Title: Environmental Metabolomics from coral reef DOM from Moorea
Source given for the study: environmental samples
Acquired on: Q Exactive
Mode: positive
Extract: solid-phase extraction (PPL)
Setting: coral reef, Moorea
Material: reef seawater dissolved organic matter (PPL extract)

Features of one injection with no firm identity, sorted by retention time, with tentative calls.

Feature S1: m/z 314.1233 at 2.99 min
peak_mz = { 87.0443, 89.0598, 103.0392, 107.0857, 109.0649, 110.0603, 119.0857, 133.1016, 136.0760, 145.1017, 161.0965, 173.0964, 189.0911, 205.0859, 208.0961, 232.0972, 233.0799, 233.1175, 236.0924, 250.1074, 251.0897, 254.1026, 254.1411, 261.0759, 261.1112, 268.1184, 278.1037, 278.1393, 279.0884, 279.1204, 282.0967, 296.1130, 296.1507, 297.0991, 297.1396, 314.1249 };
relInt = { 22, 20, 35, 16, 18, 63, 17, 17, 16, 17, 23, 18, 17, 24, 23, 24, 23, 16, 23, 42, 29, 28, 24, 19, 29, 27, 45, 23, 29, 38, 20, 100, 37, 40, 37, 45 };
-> Small ions: 145.1017 C11H13+, 136.0760 C8H10NO+, 133.1016 C10H13+, 119.0857 C9H11+, 110.0603 C6H8NO+, 109.0649 C7H9O+, 107.0857 C8H11+, 103.0392 C4H7O3+, 89.0598 C4H9O2+, 87.0443 C4H7O2+. Often a marker: 136.0760 (tyrosine immonium), 89.0598 (polyethylene glycol unit); isomers are possible.

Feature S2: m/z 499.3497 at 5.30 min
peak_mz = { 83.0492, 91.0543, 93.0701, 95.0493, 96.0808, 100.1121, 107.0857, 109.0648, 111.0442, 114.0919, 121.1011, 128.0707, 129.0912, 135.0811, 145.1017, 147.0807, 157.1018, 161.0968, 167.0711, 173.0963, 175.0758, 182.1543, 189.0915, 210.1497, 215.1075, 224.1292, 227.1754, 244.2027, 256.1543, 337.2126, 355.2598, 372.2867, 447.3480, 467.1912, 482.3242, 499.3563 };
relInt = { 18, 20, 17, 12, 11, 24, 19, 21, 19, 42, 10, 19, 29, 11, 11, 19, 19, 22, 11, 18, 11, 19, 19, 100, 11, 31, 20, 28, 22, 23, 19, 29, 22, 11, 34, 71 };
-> Small ions: 157.1018 C12H13+, 145.1017 C11H13+, 135.0811 C9H11O+, 129.0912 C7H13O2+, 128.0707 C6H10NO2+, 121.1011 C9H13+, 114.0919 C6H12NO+, 111.0442 C6H7O2+, 109.0648 C7H9O+, 107.0857 C8H11+, 100.1121 C6H14N+, 96.0808 C6H10N+, 95.0493 C6H7O+, 93.0701 C7H9+, 91.0543 C7H7+, 83.0492 C5H7O+. Often a marker: 91.0543 (benzyl or tropylium); isomers are possible.

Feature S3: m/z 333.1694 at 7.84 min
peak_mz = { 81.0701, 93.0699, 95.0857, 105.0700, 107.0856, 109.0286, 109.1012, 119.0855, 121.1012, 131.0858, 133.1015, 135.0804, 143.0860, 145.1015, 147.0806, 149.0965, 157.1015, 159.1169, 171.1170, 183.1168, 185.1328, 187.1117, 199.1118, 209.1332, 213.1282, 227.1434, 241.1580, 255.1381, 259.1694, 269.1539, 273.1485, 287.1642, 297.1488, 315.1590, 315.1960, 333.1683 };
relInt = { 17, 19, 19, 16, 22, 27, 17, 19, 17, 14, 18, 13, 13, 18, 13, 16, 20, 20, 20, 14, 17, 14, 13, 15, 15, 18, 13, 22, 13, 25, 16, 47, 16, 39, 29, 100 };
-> Small ions: 171.1170 C13H15+, 159.1169 C12H15+, 157.1015 C12H13+, 149.0965 C10H13O+, 145.1015 C11H13+, 143.0860 C11H11+, 135.0804 C9H11O+, 133.1015 C10H13+, 131.0858 C10H11+, 121.1012 C9H13+, 119.0855 C9H11+, 109.1012 C8H13+, 109.0286 C6H5O2+, 107.0856 C8H11+, 105.0700 C8H9+, 95.0857 C7H11+, 93.0699 C7H9+, 81.0701 C6H9+.

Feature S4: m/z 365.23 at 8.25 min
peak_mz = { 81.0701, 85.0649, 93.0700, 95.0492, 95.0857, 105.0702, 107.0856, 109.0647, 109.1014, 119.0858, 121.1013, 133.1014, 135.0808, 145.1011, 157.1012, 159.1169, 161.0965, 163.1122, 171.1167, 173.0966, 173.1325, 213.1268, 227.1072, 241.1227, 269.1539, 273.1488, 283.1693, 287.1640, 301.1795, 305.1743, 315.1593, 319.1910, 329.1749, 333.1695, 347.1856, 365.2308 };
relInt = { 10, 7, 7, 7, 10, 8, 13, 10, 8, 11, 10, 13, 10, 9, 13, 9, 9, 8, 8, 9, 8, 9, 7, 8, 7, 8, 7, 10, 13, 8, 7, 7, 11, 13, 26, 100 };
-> Small ions: 173.1325 C13H17+, 171.1167 C13H15+, 163.1122 C11H15O+, 159.1169 C12H15+, 157.1012 C12H13+, 145.1011 C11H13+, 135.0808 C9H11O+, 133.1014 C10H13+, 121.1013 C9H13+, 119.0858 C9H11+, 109.1014 C8H13+, 109.0647 C7H9O+, 107.0856 C8H11+, 105.0702 C8H9+, 95.0857 C7H11+, 95.0492 C6H7O+, 93.0700 C7H9+, 85.0649 C5H9O+, 81.0701 C6H9+.

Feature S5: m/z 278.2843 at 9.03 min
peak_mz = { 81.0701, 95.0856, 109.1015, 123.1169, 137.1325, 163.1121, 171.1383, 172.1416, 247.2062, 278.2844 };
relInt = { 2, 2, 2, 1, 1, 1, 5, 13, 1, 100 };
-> Small ions: 137.1325 C10H17+, 123.1169 C9H15+, 109.1015 C8H13+, 95.0856 C7H11+, 81.0701 C6H9+.
